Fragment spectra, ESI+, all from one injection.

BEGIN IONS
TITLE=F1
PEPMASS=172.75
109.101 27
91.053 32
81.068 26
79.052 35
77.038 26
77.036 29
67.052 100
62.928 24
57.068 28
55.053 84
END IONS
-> No confident formula. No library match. RT 1321 s.

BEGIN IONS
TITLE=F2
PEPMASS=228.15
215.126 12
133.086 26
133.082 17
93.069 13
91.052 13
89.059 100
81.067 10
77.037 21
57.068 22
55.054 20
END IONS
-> No confident formula. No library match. RT 1321 s.

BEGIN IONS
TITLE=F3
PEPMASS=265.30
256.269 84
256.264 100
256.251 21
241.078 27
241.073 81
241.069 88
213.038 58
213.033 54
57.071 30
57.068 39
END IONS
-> No confident formula. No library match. RT 1321 s.

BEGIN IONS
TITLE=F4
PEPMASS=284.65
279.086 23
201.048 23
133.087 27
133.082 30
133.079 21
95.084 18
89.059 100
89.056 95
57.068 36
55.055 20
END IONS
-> Fragments with one fitting formula: 55.055 C4H7+. No confident formula. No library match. RT 1321 s.

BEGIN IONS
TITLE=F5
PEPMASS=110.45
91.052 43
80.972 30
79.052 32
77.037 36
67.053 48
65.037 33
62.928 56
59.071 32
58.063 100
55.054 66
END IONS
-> No confident formula. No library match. RT 1322 s.

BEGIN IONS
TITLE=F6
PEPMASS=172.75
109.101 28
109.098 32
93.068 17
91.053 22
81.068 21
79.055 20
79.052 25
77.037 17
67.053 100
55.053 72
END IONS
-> No confident formula. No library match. RT 1322 s.

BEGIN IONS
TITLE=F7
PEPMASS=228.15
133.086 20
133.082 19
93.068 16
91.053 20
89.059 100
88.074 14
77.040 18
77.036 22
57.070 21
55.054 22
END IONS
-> Fragments with one fitting formula: 57.070 C4H9+. No confident formula. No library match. RT 1322 s.

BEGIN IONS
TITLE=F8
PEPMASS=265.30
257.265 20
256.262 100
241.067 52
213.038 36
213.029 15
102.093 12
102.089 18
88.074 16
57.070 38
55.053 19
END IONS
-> Fragments with one fitting formula: 57.070 C4H9+. No confident formula. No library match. RT 1322 s.

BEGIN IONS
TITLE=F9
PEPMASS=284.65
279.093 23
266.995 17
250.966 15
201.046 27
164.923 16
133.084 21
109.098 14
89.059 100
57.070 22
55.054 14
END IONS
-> Fragments with one fitting formula: 57.070 C4H9+. No confident formula. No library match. RT 1322 s.

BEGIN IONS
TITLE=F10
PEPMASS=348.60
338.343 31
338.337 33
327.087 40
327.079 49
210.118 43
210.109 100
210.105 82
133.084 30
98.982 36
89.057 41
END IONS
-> No confident formula. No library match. RT 1322 s.

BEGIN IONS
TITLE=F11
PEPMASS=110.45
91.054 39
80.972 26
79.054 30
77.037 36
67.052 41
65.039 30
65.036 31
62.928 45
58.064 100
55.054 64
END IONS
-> No confident formula. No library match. RT 1322 s.

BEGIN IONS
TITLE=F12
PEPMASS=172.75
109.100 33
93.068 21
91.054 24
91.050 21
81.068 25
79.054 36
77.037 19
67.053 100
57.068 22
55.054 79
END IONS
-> No confident formula. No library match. RT 1322 s.

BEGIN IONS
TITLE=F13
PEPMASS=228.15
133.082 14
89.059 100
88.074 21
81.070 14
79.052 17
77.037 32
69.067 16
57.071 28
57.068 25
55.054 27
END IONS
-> Fragments with one fitting formula: 81.070 C6H9+. No confident formula. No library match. RT 1322 s.

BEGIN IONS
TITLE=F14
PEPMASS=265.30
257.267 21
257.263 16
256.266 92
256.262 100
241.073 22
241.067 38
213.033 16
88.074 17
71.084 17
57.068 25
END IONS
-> No confident formula. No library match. RT 1322 s.

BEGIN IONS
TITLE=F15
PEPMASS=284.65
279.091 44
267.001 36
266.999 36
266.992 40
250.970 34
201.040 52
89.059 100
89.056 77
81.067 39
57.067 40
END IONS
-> No confident formula. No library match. RT 1323 s.

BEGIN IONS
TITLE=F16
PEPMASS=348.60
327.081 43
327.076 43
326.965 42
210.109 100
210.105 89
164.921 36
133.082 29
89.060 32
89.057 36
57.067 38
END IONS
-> Fragments with one fitting formula: 89.060 C4H9O2+. No confident formula. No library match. RT 1323 s.

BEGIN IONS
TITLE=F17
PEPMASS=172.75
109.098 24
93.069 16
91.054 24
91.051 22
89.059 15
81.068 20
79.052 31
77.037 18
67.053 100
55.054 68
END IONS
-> No confident formula. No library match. RT 1323 s.

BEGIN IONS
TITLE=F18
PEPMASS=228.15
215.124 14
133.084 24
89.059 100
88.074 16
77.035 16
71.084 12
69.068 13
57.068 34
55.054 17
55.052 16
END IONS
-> No confident formula. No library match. RT 1323 s.

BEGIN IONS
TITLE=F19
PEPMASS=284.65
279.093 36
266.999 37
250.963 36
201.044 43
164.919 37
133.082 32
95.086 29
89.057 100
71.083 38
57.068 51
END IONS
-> No confident formula. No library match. RT 1323 s.

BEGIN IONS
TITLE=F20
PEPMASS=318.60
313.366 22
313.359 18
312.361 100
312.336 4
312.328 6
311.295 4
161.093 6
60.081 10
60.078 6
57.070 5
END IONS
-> Fragments with one fitting formula: 60.081 C3H10N+, 57.070 C4H9+. No confident formula. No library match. RT 1323 s.

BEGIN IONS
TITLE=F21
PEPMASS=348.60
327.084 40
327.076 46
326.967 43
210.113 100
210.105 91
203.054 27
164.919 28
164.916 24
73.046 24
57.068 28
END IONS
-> No confident formula. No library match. RT 1323 s.

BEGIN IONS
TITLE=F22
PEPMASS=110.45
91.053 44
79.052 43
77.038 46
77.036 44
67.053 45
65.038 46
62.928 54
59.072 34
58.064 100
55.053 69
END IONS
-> No confident formula. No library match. RT 1324 s.

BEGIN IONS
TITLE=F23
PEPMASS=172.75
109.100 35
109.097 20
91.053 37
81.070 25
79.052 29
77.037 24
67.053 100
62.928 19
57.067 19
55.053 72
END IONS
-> No confident formula. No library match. RT 1324 s.

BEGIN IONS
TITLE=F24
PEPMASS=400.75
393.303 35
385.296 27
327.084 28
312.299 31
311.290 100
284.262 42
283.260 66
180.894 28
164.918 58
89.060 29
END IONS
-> Fragments with one fitting formula: 89.060 C4H9O2+. No confident formula. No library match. RT 1324 s.

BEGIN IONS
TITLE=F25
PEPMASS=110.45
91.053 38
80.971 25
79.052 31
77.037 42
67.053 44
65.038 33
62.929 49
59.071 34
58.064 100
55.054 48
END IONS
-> No confident formula. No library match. RT 1324 s.

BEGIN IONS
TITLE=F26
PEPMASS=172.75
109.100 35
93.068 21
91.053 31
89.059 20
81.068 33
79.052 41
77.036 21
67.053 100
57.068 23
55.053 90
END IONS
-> No confident formula. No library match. RT 1324 s.

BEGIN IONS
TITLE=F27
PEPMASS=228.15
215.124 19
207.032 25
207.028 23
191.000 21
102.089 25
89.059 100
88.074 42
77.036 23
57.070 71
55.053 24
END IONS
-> Fragments with one fitting formula: 57.070 C4H9+. No confident formula. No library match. RT 1324 s.

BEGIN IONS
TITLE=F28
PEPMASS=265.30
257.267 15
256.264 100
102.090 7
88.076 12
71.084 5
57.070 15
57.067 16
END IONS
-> Fragments with one fitting formula: 57.070 C4H9+. No confident formula. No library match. RT 1325 s.

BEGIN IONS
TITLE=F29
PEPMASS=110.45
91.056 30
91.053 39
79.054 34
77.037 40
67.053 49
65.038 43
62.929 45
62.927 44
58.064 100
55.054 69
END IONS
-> No confident formula. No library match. RT 1325 s.

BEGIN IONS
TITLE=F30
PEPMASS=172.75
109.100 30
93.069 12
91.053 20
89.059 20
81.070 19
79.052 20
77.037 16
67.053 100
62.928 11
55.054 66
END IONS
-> No confident formula. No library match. RT 1325 s.

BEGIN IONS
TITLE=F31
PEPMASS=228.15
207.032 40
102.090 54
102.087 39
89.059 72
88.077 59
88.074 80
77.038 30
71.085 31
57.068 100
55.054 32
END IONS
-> Fragments with one fitting formula: 77.038 C6H5+. No confident formula. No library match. RT 1325 s.

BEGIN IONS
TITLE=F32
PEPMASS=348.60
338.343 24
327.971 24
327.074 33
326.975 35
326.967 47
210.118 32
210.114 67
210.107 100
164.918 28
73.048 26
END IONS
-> No confident formula. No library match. RT 1325 s.

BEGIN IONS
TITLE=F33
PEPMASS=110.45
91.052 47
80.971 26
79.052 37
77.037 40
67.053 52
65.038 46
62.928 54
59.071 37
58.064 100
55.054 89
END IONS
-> No confident formula. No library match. RT 1326 s.

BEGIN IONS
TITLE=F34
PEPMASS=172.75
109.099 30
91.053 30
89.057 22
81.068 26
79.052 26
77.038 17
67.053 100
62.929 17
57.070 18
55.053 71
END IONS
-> No confident formula. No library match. RT 1326 s.

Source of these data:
Study organism: Water
Sample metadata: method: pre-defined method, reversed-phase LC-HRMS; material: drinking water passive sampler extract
